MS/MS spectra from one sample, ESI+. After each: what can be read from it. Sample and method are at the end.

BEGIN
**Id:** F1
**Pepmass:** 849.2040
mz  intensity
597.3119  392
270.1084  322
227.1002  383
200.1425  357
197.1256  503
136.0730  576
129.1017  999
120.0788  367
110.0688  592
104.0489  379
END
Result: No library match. Formula: undetermined. Low-mass fragments fit 104.0489 C7H6N+. RT 5.7 min.

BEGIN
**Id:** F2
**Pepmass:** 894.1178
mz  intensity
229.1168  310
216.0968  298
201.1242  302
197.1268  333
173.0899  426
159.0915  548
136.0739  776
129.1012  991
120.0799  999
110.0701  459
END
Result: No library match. Formula: undetermined. RT 1.8 min.

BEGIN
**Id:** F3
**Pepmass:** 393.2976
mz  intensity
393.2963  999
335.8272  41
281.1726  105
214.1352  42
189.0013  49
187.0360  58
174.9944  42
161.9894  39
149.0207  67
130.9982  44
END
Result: Ion formula probably C22H42NaO4+. The call may need more than this one scan. RT 3.1 min.

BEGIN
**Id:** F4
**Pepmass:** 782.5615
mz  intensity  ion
782.5697  254  C42H82NNaO8P+ (precursor)
724.4872  150  C38H72NNaO8P+ (loss of C4H10)
723.4904  409  C39H73NaO8P+ (loss of C3H9N)
600.4974  162  C36H67NNaO4+
599.4978  260
578.5112  129
577.5174  215
389.2972  104
184.0713  999
146.9811  435  C2H5NaO4P+
END
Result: Ion formula probably C42H82NNaO8P+. Likely class: Glycerophospholipids. This scan alone may not settle the call. (p = 0.87). RT 3.0 min.

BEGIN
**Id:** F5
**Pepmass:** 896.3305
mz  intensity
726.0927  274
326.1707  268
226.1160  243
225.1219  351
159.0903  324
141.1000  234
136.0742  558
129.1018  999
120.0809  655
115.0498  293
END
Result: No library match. Formula: undetermined. Low-mass fragments fit 120.0809 C8H10N+. Often a marker: 120.0809 (phenylalanine immonium); isomers are possible. RT 5.7 min.

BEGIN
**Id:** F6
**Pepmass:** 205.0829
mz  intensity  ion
176.9692  94
166.9734  109
150.0253  212
149.0213  999  C6H6NaO3+ (loss of C4H8)
147.9691  131
146.9419  100
143.0811  94
134.0872  94
132.9755  94
121.0262  218  C5H6NaO2+ (loss of C5H8O)
END
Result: Ion formula probably C10H14NaO3+. (p = 0.87). RT 2.5 min.

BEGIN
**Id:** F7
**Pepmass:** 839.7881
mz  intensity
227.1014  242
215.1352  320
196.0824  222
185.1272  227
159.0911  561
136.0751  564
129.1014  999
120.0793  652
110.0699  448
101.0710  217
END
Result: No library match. Formula: undetermined. Low-mass fragments fit 101.0710 C4H9N2O+. RT 1.8 min.

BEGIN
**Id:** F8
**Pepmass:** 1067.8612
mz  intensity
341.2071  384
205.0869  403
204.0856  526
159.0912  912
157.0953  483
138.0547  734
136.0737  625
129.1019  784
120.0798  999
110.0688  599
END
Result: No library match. Formula: undetermined. RT 1.8 min.

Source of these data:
Instrument: maXis
Sample: method: aqueous extract, maXis; run type: blank
Project: Human dataset
